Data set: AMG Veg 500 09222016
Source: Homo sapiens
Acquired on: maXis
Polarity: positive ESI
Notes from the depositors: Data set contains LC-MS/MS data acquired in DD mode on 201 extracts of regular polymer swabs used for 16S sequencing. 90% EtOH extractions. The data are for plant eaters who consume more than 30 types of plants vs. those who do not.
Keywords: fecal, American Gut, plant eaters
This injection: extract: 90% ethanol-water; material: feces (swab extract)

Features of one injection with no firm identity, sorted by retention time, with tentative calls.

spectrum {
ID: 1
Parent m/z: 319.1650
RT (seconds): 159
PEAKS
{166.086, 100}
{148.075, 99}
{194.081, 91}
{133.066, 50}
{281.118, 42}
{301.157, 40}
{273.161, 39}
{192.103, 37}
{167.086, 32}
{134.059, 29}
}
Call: Ion C17H23N2O4+, likely [M+H]+ of C17H22N2O4; structure open.

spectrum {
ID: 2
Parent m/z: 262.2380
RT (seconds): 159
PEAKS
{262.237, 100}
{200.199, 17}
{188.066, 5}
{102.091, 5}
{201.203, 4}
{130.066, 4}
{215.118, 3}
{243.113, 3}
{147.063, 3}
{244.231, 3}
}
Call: The ion is C14H32NO3+. This scan alone may not settle the call.

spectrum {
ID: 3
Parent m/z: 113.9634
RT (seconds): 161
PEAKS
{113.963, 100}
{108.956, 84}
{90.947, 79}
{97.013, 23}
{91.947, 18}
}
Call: Likely inorganic or metal-containing ion.

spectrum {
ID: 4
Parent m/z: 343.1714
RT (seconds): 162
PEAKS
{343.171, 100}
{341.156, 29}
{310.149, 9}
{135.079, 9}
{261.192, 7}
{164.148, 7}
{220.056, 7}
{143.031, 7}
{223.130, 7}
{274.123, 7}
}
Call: Not annotated.

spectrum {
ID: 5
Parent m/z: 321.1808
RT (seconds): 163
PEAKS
{168.102, 100} C9H14NO2+ loss of C8H11NO2
{150.092, 55} C9H12NO+ loss of C8H13NO3
{303.168, 52}
{293.189, 51}
{178.088, 42}
{321.180, 36} C17H25N2O4+ precursor
{108.080, 35} C7H10N+
{126.092, 35} C7H12NO+ loss of C10H13NO3
{148.076, 35} C9H10NO+ loss of C8H15NO3
{275.175, 31} C16H23N2O2+ loss of CH2O2
}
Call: Ion C17H25N2O4+, likely [M+H]+ of C17H24N2O4; structure open. This scan alone may not settle the call.

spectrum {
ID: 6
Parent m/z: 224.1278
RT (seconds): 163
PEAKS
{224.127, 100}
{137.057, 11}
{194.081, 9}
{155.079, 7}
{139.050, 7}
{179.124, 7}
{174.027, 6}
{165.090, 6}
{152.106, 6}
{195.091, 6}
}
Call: Best ion formula, uncertain: C12H18NO3+. This scan alone may not settle the call.

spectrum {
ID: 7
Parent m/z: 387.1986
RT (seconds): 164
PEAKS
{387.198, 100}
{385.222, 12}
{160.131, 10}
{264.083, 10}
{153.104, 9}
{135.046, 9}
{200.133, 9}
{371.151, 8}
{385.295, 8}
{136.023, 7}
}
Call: The ion is C17H32NaO8+. This ion alone may not settle the call.

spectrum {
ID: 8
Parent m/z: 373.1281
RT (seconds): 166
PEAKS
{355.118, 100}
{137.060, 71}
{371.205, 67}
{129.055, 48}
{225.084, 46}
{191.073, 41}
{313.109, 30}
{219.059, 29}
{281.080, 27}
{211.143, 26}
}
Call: Losses from the precursor: H2O to 355.118. By mass alone: 129.055 C6H9O3+.

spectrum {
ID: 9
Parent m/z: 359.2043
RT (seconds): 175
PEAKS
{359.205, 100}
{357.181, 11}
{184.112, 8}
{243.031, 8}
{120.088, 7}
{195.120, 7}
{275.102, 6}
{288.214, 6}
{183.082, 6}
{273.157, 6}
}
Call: Best ion formula, uncertain: C22H31O2S+. This scan alone may not settle the call.

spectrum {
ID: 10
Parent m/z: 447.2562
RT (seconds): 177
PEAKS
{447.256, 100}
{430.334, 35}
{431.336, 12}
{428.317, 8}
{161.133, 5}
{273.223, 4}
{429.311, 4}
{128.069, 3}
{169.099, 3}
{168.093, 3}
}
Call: By mass alone: 161.133 C12H17+.

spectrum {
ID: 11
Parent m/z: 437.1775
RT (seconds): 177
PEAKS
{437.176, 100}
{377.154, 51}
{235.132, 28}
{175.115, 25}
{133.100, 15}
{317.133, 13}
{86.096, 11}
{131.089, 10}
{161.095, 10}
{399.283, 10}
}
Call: By mass alone: 86.096 C5H12N+. Commonly read as 86.096 (leucine or isoleucine immonium), though other structures fit.

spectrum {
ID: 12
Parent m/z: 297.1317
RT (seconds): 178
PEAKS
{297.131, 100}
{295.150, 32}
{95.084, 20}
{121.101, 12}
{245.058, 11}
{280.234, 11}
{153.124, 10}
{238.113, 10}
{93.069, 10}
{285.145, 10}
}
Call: The ion is C13H22NaO6+. This scan alone may not settle the call.

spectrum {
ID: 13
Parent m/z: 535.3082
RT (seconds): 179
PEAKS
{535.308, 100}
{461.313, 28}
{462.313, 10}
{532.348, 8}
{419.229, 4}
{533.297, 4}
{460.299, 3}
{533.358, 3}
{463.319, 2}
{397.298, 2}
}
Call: The ion is C24H48NaO11+. This ion alone may not settle the call.

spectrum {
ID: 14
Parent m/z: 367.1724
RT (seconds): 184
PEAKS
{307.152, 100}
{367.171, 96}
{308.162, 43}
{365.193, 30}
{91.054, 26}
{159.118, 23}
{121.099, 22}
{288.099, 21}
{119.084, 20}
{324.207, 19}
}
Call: Best ion formula, uncertain: C17H28NaO7+.

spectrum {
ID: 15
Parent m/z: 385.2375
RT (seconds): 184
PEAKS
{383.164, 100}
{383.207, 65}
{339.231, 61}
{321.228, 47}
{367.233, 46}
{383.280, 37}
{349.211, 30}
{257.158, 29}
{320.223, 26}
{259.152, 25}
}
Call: Best ion formula, uncertain: C24H33O4+. Much of the strong signal is not assigned to this ion.

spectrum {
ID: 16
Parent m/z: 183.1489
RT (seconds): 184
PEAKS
{156.138, 100} C9H18NO+ loss of HCN
{183.150, 38} C10H19N2O+ precursor
{159.972, 27}
{97.968, 25}
{141.955, 21}
{143.981, 12}
{123.116, 11} C9H15+ loss of CH4N2O
{177.956, 11}
{113.961, 10}
{167.139, 9}
}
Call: Ion C10H19N2O+, likely [M+H]+ of C10H18N2O; structure open.

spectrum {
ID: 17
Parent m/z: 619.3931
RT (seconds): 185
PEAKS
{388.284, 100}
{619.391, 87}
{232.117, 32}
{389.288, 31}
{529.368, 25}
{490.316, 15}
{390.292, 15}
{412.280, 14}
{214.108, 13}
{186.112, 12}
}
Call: No annotation.

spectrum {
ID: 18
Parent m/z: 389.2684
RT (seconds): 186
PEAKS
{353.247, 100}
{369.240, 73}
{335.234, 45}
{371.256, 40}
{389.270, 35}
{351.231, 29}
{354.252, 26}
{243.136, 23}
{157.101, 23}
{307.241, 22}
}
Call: The ion is C24H37O4+. May be an in-source fragment.

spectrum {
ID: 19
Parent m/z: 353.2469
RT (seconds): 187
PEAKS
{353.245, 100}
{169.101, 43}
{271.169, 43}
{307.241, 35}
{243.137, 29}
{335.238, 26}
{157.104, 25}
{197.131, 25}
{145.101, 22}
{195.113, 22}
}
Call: The ion is C24H33O2+.

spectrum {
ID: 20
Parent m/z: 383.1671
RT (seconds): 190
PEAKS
{383.167, 100} C17H28NaO8+ precursor
{381.189, 91}
{321.167, 35} C16H26NaO5+ loss of CH2O3
{323.147, 33} C15H24NaO6+ loss of C2H4O2
{121.100, 25} C9H13+
{161.132, 11} C12H17+
{93.070, 10} C7H9+
{322.166, 9}
{363.303, 8}
{79.055, 8} C6H7+
}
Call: Ion C17H28NaO8+, likely [M+Na]+ of C17H28O8; structure open. Likely class: Carboxylic acids and derivatives.
Chance of each structure for C17H28O8 [M+Na]+: 4,6,8-triacetyloxynonan-2-yl acetate, CC(=O)OC(C)CC(CC(CC(C)OC(C)=O)OC(C)=O)OC(C)=O 25% | [5-acetyloxy-3,3-bis(2-acetyloxyethyl)pentyl] acetate, CC(=O)OCCC(CCOC(C)=O)(CCOC(C)=O)CCOC(C)=O 23% | [(2R,3R,4R,5S)-3,4,5-triacetyloxynonan-2-yl] acetate, CCCCC(OC(C)=O)C(OC(C)=O)C(OC(C)=O)C(C)OC(C)=O 8% | something else 44%

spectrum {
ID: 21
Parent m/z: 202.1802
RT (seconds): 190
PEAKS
{174.186, 100} C10H24NO+ loss of CO
{202.181, 99} C11H24NO2+ precursor
{184.171, 29}
{156.172, 13}
{127.109, 6}
{85.099, 6}
{126.869, 4}
{183.071, 4}
{95.017, 4}
{182.960, 4}
}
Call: Ion C11H24NO2+, likely [M+H]+ of C11H23NO2; structure open. This scan alone may not settle the call.

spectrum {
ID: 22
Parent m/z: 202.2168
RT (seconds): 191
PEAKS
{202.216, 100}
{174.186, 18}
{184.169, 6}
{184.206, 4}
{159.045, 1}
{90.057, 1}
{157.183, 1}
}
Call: Best ion formula, uncertain: C12H28NO+. This spectrum alone may not be enough to confirm it.

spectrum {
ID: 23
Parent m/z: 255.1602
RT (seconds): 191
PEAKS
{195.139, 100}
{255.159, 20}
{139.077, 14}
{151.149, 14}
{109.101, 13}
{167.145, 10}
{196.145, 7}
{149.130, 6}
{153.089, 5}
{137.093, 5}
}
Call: Best ion formula, uncertain: C14H23O4+. This scan alone may not settle the call.

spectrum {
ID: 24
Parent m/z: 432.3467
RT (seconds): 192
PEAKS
{414.335, 100} C27H44NO2+ loss of H2O
{415.341, 32}
{112.075, 18} C6H10NO+
{161.134, 14}
{432.348, 13} C27H46NO3+ precursor
{430.327, 7}
{255.213, 7}
{157.102, 5}
{273.222, 5} C19H29O+ loss of C8H17NO2
{413.305, 5}
}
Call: Ion C27H46NO3+, likely [M+H]+ of C27H45NO3; structure open. Likely class: Steroids and steroid derivatives. This scan alone may not settle the call.
Chance of each structure for C27H45NO3 [M+H]+: CC1CNC2C(C)C3C(CC4C5CCC6CC(O)CCC6(C)C5CCC43C)OC2(O)C1 9% | CC1CNC2(CC1O)OC1CC3C4CCC5CC(O)CCC5(C)C4CCC3(C)C1C2C 5% | Peimine, CC1CCC2N(C1)CC1C3CC4C(CC(O)C5CC(O)CCC54C)C3CCC1C2(C)O 3% | something else 83%

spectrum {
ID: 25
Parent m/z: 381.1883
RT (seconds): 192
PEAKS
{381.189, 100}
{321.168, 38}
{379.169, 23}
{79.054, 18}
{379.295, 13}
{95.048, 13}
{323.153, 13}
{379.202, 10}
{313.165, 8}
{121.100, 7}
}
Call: Best ion formula, uncertain: C18H30NaO7+.

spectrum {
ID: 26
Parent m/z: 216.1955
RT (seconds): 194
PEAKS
{216.194, 100} C12H26NO2+ precursor
{174.184, 89} C10H24NO+ loss of C2H2O
{156.180, 15}
{169.158, 10} C11H21O+ loss of CH5NO
{95.084, 9}
{198.193, 9}
{203.110, 9}
{211.058, 6}
{167.193, 5}
}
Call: Ion C12H26NO2+, likely [M+H]+ of C12H25NO2; structure open. This scan alone may not settle the call.

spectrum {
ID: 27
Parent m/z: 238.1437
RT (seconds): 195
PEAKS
{238.144, 100} C13H20NO3+ precursor
{178.123, 81} C11H16NO+ loss of C2H4O2
{136.113, 15} C9H14N+ loss of C4H6O3
{148.077, 12}
{119.084, 6}
{179.127, 4}
{109.065, 4} C7H9O+ loss of C6H11NO2
{196.116, 3}
{110.071, 3}
{162.091, 3}
}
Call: Ion C13H20NO3+, likely [M+H]+ of C13H19NO3; structure open. This scan alone may not settle the call.

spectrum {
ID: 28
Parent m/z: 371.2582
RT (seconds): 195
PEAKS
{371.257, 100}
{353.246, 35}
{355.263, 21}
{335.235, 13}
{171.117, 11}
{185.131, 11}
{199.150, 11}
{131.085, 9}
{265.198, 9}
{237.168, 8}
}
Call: The ion is C24H35O3+.

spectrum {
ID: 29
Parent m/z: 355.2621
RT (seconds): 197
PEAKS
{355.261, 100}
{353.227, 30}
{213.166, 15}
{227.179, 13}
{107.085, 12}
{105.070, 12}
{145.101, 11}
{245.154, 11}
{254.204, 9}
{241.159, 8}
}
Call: Best ion formula, uncertain: C24H35O2+.

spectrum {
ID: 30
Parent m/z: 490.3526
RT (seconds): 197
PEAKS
{488.335, 100}
{490.352, 74} C29H48NO5+ precursor
{430.330, 53} C27H44NO3+ loss of C2H4O2
{428.316, 49} C27H42NO3+ loss of C2H6O2
{161.133, 38} C12H17+
{271.205, 26} C19H27O+
{121.064, 18} C8H9O+
{412.325, 13}
{161.094, 12}
{410.300, 11} C24H42O5+•
}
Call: Ion C29H48NO5+, likely [M+H]+ of C29H47NO5; structure open. Likely class: Steroids and steroid derivatives.
